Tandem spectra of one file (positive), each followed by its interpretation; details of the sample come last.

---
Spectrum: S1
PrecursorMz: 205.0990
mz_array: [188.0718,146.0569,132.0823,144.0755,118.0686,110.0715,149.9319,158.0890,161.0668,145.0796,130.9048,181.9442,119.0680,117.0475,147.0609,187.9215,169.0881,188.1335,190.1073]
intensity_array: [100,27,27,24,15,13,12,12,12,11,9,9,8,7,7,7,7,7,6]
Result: Ion formula C11H13N2O2+; adduct and structure open. This scan alone may not settle the call. Some main peaks are unassigned, so the spectrum may be mixed. RT 669 s.

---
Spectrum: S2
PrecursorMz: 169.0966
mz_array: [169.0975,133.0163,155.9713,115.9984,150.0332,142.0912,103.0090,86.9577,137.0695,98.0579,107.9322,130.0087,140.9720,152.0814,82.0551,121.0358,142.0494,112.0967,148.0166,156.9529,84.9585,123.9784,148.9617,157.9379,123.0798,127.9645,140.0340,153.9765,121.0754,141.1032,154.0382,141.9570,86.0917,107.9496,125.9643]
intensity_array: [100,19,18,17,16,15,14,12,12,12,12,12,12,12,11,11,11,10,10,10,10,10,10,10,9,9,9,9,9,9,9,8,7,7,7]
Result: Ion formula C8H13N2O2+; adduct and structure open. This scan alone may not settle the call. Some main peaks are unassigned, so the spectrum may be mixed. RT 775 s.

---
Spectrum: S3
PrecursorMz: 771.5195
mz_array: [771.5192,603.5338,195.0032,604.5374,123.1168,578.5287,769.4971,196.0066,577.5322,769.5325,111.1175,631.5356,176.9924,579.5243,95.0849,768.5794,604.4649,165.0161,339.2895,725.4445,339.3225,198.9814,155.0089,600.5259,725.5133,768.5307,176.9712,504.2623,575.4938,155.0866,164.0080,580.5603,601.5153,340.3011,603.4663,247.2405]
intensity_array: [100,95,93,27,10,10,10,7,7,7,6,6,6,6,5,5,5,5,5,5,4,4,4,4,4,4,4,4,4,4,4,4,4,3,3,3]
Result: Tentative composition C40H77NaO10P+. RT 713 s.
Assigned peaks: m/z 771.5192 C40H77NaO10P+ precursor; m/z 339.2895 C21H39O3+; m/z 195.0032 C3H9NaO6P+; m/z 176.9924 C3H7NaO5P+; m/z 165.0161 C6H6NaO4+; m/z 123.1168 C9H15+; m/z 111.1175 C8H15+; m/z 95.0849 C7H11+

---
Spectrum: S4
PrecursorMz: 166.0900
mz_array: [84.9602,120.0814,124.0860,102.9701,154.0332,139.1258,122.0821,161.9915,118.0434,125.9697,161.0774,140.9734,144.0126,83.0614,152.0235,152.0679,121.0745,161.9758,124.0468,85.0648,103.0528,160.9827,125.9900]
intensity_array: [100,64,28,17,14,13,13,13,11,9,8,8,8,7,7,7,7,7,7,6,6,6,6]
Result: No formula scored well. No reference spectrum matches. RT 769 s.

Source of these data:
Organism: Escherichia coli
Acquired on: maXis 4G
Preparation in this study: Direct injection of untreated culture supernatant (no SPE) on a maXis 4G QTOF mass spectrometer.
Extract: untreated, no SPE
Material: culture supernatant
Setting: American Gut bloom isolates
Method: direct injection, maXis 4G
Project: AMG Bloom Attack untreated supernatant
Repository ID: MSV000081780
